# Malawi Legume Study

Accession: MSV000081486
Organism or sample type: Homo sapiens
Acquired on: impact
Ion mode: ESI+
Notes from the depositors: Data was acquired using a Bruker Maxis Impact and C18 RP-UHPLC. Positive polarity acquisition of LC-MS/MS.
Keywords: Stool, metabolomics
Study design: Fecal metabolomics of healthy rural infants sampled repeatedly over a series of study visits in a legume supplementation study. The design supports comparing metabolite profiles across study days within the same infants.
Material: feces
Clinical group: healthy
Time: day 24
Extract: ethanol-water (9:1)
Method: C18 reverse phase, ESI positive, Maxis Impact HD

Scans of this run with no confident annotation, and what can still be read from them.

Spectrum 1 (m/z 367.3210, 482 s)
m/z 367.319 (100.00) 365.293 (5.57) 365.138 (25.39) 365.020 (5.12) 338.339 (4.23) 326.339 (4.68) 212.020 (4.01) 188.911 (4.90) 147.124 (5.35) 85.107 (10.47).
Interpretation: Tentative composition C23H43O3+. This scan alone may not settle the call.

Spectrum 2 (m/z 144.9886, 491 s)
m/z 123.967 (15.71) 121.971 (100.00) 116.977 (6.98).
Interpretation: Likely inorganic or metal-containing ion.

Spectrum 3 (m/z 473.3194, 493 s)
m/z 473.317 (42.53) [C29H46O3P+ precursor] 471.305 (12.35) 429.374 (9.77) 417.254 (35.91) [C25H38O3P+ (loss of C4H8)] 363.192 (12.35) 362.200 (24.43) 361.194 (100.00) [C21H30O3P+ (loss of C8H16)] 305.129 (40.80) [C17H22O3P+ (loss of C12H24)] 249.071 (65.23) 146.104 (9.20).
Interpretation: Likely formula C29H45O3P ([M+H]+, ion C29H46O3P+).
Ranked candidates for C29H45O3P [M+H]+: CC(C)(C)c1ccc(OP(C)(=O)Oc2ccc(C(C)(C)C)cc2C(C)(C)C)c(C(C)(C)C)c1: 0.25 | bis(2,4-ditert-butylphenyl) methyl phosphite, COP(Oc1ccc(C(C)(C)C)cc1C(C)(C)C)Oc1ccc(C(C)(C)C)cc1C(C)(C)C: 0.14 | Cc1cc(C(C)(C)C)c(OP(O)Oc2ccc(C(C)(C)C)cc2C(C)(C)C)c(C(C)(C)C)c1: 0.11 | something else: 0.50

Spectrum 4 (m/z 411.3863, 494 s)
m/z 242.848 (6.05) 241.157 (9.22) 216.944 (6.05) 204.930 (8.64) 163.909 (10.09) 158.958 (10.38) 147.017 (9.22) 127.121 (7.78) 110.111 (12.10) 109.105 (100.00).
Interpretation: Composition C26H51O3+; not identified further. This scan alone may not settle the call. Much of the strong signal is not assigned to this ion.

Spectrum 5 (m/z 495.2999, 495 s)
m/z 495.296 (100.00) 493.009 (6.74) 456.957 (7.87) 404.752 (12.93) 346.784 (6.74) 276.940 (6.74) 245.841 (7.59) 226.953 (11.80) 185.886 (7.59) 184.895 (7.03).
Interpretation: Composition C29H45NaO3P+; not identified further. This ion alone may not settle the call.

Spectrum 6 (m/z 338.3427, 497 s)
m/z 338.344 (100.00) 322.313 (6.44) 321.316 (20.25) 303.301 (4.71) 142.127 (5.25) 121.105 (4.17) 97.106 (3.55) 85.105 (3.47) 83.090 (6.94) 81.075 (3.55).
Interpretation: Likely the lipid FA 22:1 amide (C22H43NO, [M+H]+).

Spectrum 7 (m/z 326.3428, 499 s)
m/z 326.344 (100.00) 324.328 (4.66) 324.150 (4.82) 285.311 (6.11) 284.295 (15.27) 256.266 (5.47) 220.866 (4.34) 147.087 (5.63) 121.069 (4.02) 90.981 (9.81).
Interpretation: Tentative composition C21H44NO+.

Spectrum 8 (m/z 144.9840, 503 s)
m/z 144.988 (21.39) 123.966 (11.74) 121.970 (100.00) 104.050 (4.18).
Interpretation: Tentative composition C5H2N2NaS+. This scan alone may not settle the call. Much of the strong signal is not assigned to this ion.

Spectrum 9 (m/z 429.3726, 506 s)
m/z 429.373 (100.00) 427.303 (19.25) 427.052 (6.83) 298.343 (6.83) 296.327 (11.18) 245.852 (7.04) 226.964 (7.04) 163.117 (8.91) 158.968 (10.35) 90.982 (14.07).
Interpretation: Tentative composition C29H49O2+.

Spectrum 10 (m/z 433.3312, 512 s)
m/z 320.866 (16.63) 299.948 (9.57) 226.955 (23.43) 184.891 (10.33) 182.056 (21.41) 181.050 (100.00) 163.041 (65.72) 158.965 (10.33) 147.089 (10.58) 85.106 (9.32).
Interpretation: Composition C27H45O4+; not identified further. Much of the strong signal is not assigned to this ion.

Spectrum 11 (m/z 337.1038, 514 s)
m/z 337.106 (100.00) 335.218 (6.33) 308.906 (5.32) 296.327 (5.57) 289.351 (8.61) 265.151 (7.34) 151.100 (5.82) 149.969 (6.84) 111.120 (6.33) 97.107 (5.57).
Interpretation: Tentative composition C18H18NaO5+. This scan alone may not settle the call.

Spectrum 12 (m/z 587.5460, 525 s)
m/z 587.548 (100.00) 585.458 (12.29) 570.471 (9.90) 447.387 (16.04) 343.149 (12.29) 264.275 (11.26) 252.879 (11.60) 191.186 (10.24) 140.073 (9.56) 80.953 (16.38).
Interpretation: Tentative composition C36H72N2NaO2+. This ion alone may not settle the call.

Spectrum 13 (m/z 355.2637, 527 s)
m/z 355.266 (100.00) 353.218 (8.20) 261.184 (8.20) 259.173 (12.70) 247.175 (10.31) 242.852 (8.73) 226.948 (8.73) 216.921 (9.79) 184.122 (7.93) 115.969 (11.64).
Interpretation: Tentative composition C24H35O2+. This scan alone may not settle the call.

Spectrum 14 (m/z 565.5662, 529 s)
m/z 565.568 (100.00) [C36H73N2O2+ precursor] 352.806 (21.06) 328.338 (11.96) 311.318 (15.78) 310.313 (76.07) [C20H40NO+] 309.332 (11.48) 283.281 (20.09) 282.279 (75.93) [C18H36NO+] 281.298 (23.93) 226.954 (28.39).
Interpretation: Tentative composition C36H73N2O2+.
Ranked candidates for C36H72N2O2 [M+H]+: N-[2-(hexadecanoylamino)ethyl]octadecanamide, CCCCCCCCCCCCCCCCCC(=O)NCCNC(=O)CCCCCCCCCCCCCCC: 0.32 | N-[4-(hexadecanoylamino)butyl]hexadecanamide, CCCCCCCCCCCCCCCC(=O)NCCCCNC(=O)CCCCCCCCCCCCCCC: 0.04 | something else: 0.64

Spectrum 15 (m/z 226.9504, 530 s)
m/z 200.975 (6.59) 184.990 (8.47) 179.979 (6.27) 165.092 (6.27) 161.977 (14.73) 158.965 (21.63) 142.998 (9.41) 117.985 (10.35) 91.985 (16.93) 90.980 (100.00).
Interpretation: Likely salt cluster ion: C3HO4F3Na3+. This scan alone may not settle the call.
